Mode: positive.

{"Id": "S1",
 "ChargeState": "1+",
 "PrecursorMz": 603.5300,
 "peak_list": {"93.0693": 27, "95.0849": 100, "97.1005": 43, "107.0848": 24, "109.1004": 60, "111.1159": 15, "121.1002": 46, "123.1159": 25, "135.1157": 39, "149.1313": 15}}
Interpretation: Likely formula C39H72O5 ([M+H-H2O]+, ion C39H71O4+). Class: Glycerolipids. Retention 3829 s.
Fragment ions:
- 93.0693: C7H9+
- 95.0849: C7H11+
- 97.1005: C7H13+
- 107.0848: C8H11+
- 109.1004: C8H13+
- 111.1159: C8H15+
- 121.1002: C9H13+
- 123.1159: C9H15+
- 135.1157: C10H15+
- 149.1313: C11H17+

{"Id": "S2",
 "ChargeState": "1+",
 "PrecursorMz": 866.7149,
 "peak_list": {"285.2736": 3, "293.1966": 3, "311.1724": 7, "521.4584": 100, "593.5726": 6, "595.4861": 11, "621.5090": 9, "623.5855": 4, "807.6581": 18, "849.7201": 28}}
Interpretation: Ion formula C55H96NO6+; adduct and structure open. This scan alone may not settle the call. Retention 3832 s.

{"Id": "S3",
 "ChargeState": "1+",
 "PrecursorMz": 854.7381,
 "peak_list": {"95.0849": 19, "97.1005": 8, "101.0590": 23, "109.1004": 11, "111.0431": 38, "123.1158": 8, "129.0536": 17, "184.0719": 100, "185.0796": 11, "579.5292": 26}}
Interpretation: By mass alone: 123.1158 C9H15+, 109.1004 C8H13+, 101.0590 C5H9O2+, 97.1005 C7H13+, 95.0849 C7H11+. Retention 3837 s.

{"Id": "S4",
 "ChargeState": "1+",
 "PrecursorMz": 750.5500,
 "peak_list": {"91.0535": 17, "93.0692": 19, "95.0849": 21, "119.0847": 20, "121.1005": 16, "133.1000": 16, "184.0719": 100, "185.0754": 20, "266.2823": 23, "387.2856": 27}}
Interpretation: By mass alone: 133.1000 C10H13+, 121.1005 C9H13+, 119.0847 C9H11+, 95.0849 C7H11+, 93.0692 C7H9+, 91.0535 C7H7+. Often a marker: 91.0535 (benzyl or tropylium); isomers are possible. Retention 3846 s.

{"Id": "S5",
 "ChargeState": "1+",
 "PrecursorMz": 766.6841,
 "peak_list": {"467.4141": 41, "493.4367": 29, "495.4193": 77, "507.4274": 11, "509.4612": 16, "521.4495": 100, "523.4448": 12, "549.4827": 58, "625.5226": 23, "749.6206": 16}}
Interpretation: Ion formula C47H92NO6+; adduct and structure open. Some main peaks are unassigned, so the spectrum may be mixed. Retention 3862 s.

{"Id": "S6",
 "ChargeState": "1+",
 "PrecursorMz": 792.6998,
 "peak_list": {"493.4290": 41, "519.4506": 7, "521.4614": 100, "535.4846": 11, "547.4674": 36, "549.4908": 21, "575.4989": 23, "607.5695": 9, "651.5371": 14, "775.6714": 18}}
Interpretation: Ion formula C49H94NO6+; adduct and structure open. Retention 3866 s.

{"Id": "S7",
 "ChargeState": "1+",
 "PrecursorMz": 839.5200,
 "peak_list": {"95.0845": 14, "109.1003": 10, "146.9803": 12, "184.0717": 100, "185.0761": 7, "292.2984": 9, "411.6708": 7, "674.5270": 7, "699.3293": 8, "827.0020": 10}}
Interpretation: By mass alone: 109.1003 C8H13+, 95.0845 C7H11+. Retention 3870 s.

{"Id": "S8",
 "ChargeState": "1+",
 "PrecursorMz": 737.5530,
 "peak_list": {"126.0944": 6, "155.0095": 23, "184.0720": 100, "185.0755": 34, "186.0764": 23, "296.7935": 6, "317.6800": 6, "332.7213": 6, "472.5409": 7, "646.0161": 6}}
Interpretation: Probably SM 37:5;O2, C42H77N2O6P, as [M+H]+. Retention 3888 s.
Fragment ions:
- 155.0095: C3H8O5P+
- 184.0720: C5H15NO4P+

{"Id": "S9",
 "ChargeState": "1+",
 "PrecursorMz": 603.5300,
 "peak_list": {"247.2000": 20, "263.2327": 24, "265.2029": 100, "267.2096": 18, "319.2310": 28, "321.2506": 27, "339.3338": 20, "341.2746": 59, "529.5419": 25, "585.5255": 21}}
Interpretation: Ion formula C39H71O4+; adduct and structure open. This scan alone may not settle the call. Retention 3901 s.

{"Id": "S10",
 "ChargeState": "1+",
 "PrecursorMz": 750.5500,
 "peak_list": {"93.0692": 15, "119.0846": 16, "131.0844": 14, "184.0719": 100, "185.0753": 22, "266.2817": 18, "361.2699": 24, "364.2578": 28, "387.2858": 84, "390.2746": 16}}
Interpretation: By mass alone: 131.0844 C10H11+, 119.0846 C9H11+, 93.0692 C7H9+. Retention 3913 s.

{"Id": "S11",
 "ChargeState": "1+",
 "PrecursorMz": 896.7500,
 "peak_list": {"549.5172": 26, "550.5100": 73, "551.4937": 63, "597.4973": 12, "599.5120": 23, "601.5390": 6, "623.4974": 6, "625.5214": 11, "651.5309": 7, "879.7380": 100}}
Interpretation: Ion formula probably C57H100NO6+. The selected precursor is its M+2 isotope peak. Retention 3920 s.

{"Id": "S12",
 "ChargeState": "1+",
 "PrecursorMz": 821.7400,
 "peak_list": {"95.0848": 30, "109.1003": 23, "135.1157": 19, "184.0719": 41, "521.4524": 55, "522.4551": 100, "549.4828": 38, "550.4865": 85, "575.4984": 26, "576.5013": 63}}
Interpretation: By mass alone: 135.1157 C10H15+, 109.1003 C8H13+, 95.0848 C7H11+. Retention 3952 s.

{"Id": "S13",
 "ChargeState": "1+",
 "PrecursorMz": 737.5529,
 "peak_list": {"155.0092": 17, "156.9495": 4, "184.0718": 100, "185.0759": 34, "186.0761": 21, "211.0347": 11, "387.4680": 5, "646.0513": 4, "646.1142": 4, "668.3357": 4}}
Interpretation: Probably SM 37:5;O2, C42H77N2O6P, as [M+H]+. Retention 3956 s.
Fragment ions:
- 155.0092: C3H8O5P+
- 184.0718: C5H15NO4P+
- 211.0347: C6H12O6P+

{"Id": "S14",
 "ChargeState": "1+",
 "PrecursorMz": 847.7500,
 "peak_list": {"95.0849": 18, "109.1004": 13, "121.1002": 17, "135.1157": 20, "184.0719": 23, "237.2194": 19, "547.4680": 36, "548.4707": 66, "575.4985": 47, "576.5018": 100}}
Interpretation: Ion formula C53H100NO6+; adduct and structure open. Class: Glycerolipids. The selected precursor is its M+1 isotope peak. Retention 3959 s.

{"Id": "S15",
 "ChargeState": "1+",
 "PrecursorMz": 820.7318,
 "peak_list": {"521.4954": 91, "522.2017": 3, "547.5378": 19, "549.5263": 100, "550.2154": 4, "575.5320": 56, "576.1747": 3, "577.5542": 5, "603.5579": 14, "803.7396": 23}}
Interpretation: Ion formula C51H98NO6+; adduct and structure open. This scan alone may not settle the call. Retention 3961 s.

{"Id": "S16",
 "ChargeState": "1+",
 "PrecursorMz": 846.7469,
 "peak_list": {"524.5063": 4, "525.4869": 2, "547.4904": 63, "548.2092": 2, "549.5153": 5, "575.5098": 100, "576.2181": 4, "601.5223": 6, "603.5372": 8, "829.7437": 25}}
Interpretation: Ion formula C53H100NO6+; adduct and structure open. Class: Glycerolipids. This scan alone may not settle the call. Retention 3962 s.
Fragment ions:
- 547.4904: C32H67O6+
- 829.7437: C53H99NO5+•

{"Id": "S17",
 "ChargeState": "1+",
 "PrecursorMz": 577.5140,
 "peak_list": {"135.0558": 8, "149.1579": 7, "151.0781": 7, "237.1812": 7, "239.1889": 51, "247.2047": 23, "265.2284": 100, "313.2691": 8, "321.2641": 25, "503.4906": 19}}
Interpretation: Ion formula C37H69O4+; adduct and structure open. This scan alone may not settle the call. Retention 4008 s.

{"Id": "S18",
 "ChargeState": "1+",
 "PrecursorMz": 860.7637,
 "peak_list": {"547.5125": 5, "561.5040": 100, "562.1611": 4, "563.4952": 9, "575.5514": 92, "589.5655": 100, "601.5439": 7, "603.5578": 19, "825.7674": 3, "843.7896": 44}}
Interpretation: Ion formula C54H102NO6+; adduct and structure open. This scan alone may not settle the call. Retention 4009 s.

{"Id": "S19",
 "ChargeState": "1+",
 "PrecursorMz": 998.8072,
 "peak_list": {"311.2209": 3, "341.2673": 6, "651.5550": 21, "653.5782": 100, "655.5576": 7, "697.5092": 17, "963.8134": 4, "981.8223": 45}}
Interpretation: Ion formula probably C65H108NO6+. This scan alone may not settle the call. Retention 4011 s.

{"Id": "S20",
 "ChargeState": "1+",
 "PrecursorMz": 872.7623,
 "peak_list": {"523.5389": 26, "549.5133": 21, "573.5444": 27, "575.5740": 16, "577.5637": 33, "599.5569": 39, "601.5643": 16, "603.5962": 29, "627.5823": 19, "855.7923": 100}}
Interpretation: Ion formula probably C55H102NO6+. Retention 4024 s.

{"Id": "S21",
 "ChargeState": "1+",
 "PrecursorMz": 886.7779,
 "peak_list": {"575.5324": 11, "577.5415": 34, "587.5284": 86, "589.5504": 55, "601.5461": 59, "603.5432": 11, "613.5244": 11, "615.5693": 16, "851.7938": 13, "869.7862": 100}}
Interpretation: Ion formula probably C56H104NO6+. This scan alone may not settle the call. Retention 4029 s.

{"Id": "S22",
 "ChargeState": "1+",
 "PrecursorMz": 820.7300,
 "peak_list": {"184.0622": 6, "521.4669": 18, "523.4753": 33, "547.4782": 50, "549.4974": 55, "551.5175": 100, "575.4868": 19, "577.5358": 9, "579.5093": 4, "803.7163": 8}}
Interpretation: Ion formula probably C51H98NO6+. Retention 4034 s.

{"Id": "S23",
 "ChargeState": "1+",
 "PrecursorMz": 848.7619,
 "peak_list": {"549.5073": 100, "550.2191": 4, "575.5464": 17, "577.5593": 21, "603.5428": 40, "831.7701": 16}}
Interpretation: Ion formula C53H102NO6+; adduct and structure open. Class: Glycerolipids. This scan alone may not settle the call. Retention 4038 s.

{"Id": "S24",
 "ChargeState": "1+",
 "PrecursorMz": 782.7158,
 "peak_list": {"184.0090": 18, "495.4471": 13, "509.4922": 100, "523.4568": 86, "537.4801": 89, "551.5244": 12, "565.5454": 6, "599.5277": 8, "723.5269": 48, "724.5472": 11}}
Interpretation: Ion formula C48H96NO6+; adduct and structure open. Retention 4041 s.

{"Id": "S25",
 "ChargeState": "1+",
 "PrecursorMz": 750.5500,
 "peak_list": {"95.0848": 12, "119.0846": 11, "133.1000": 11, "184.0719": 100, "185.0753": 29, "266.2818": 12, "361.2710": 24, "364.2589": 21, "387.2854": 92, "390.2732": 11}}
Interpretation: By mass alone: 133.1000 C10H13+, 119.0846 C9H11+, 95.0848 C7H11+. Retention 4041 s.

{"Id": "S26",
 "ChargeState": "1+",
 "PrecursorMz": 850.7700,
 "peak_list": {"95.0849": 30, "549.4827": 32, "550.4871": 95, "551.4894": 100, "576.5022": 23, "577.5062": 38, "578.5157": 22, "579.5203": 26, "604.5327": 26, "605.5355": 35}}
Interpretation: Ion formula probably C53H102NO6+. Class: Glycerolipids. The selected precursor is its M+2 isotope peak. Retention 4046 s.

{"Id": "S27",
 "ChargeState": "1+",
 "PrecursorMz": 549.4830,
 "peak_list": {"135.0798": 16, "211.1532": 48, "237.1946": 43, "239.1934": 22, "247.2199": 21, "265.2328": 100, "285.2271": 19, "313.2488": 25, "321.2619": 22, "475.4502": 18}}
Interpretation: Ion formula C35H65O4+; adduct and structure open. This scan alone may not settle the call. Retention 4048 s.

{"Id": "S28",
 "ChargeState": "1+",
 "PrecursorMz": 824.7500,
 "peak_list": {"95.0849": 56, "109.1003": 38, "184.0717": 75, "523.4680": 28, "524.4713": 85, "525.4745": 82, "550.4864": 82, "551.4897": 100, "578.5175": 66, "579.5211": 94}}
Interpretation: By mass alone: 109.1003 C8H13+, 95.0849 C7H11+. Retention 4053 s.

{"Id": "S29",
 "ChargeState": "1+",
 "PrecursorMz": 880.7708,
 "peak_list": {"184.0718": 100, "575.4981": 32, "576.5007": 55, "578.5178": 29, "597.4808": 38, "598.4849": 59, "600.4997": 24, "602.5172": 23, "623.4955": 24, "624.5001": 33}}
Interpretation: No confident match or formula. Retention 4066 s.

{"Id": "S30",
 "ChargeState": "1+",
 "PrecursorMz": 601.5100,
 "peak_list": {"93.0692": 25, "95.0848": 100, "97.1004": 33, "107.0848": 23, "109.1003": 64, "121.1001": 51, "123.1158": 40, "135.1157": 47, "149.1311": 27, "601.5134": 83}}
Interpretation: Tentative formulas, best first: C34H69N2O6+ 0.74. Assuming C34H69N2O6+: main product ions: 149.1311 C11H17+, 135.1157 C10H15+, 123.1158 C9H15+, 121.1001 C9H13+, 109.1003 C8H13+, 107.0848 C8H11+, 97.1004 C7H13+, 95.0848 C7H11+, 93.0692 C7H9+. Retention 4073 s.

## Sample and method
Sample origin: Homo sapiens
Acquired on: LTQ Orbitrap Velos
Preparation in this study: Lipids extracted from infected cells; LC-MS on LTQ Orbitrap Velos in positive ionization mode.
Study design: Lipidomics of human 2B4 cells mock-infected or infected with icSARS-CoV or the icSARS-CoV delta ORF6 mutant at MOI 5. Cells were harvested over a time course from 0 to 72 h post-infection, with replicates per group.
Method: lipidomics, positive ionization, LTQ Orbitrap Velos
Treatment: icSARS-CoV delta ORF6 mutant infection
Material: cells
Time: 12 h post-infection
Strain: 2B4
Dose: MOI 5
Title: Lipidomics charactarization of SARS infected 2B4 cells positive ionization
Keywords: proteomics
